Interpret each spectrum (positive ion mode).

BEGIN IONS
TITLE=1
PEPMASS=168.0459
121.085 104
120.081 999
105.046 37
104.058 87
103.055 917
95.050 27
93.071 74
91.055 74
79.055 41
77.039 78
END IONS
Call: Formula candidates: C8H10NOS+ 0.67. If right, neutral C8H9NOS, [M+H]+. If C8H10NOS+: peaks explained: 120.081 C8H10N+, 103.055 C8H7+, 93.071 C7H9+, 91.055 C7H7+, 79.055 C6H7+, 77.039 C6H5+. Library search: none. tR 0.7 min.

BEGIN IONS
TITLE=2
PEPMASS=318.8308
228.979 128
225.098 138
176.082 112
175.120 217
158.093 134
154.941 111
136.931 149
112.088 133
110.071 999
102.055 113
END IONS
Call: By mass alone: 102.055 C4H8NO2+. Formula: undetermined. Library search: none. tR 0.7 min.

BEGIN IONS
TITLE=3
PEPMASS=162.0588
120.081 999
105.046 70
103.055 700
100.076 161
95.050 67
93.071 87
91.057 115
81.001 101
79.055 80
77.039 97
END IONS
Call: Formula: undetermined. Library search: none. tR 0.7 min.

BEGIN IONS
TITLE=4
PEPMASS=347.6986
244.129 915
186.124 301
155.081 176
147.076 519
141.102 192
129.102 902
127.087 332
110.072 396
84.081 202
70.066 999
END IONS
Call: By mass alone: 84.081 C5H10N+, 70.066 C4H8N+. Formula: undetermined. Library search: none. tR 0.8 min.

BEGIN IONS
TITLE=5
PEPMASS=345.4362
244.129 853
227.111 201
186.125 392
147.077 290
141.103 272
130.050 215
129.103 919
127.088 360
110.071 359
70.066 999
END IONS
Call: By mass alone: 70.066 C4H8N+. Formula: undetermined. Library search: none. tR 0.8 min.

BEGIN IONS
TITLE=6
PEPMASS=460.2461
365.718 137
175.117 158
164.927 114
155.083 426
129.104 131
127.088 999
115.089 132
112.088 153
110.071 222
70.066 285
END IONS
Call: By mass alone: 115.089 C5H11N2O+, 70.066 C4H8N+. Formula candidates: C21H38N3O6S+ 0.09. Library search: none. tR 0.9 min.

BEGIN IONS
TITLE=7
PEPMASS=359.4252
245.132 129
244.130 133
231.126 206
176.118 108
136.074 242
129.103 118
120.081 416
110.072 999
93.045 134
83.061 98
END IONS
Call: Formula: undetermined. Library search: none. tR 0.9 min.

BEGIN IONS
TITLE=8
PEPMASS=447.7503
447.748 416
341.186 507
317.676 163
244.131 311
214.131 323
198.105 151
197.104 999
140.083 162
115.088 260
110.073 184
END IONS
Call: By mass alone: 115.088 C5H11N2O+. Formula: undetermined. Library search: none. tR 1.0 min.

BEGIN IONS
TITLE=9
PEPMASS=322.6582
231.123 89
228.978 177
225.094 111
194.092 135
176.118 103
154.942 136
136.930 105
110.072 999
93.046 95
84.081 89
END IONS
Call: By mass alone: 84.081 C5H10N+. Formula: undetermined. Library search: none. tR 1.0 min.

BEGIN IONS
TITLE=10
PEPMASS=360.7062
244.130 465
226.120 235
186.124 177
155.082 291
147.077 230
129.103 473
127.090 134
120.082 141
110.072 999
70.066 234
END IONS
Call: By mass alone: 70.066 C4H8N+. Formula: undetermined. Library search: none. tR 1.0 min.

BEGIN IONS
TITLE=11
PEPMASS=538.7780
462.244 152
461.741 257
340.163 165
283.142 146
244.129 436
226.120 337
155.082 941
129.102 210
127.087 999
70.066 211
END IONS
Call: By mass alone: 70.066 C4H8N+. Formula: undetermined. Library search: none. tR 1.1 min.

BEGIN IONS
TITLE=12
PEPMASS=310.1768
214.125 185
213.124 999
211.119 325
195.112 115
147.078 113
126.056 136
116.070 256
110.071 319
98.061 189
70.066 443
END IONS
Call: [M+H]+ of C15H23N3O4; a weak lead is Pro-Pro-Pro, O=C(O)C1CCCN1C(=O)C1CCCN1C(=O)C1CCCN1 or something close to it. tR 1.1 min.
Peaks: 70.066: C4H8N+ | 98.061: C5H8NO+ | 110.071: C5H8N3+ | 116.070: C5H10NO2+ | 126.056: C6H8NO2+ | 147.078: C5H11N2O3+ | 195.112: C10H15N2O2+ | 213.124: C10H17N2O3+ loss of C5H7NO
Possible structures for C15H23N3O4 [M+H]+ (probability): 62% Pro-Pro-Pro, O=C(O)C1CCCN1C(=O)C1CCCN1C(=O)C1CCCN1 | 38% not listed

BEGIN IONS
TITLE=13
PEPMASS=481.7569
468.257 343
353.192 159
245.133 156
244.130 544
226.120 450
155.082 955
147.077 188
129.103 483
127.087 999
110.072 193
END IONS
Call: Formula: undetermined. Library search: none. tR 1.1 min.

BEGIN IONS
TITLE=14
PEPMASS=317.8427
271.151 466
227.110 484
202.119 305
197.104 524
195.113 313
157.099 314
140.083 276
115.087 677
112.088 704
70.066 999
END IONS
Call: By mass alone: 115.087 C5H11N2O+, 70.066 C4H8N+. Formula: undetermined. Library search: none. tR 1.1 min.

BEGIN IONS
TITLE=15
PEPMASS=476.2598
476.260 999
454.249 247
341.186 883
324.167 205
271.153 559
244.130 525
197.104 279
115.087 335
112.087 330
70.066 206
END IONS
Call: By mass alone: 115.087 C5H11N2O+, 70.066 C4H8N+. Formula: undetermined. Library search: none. tR 1.1 min.

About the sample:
Sample origin: Homo sapiens
Acquired on: maXis
Preparation in this study: Saliva extracted with standard methanol extraction; C18 reversed-phase UHPLC, Bruker maXis Impact, positive mode LC-MS/MS, 12 min gradient.
Time: time point 6
Extract: methanol
Material: saliva
Project: SEED - Saliva Metabolomics
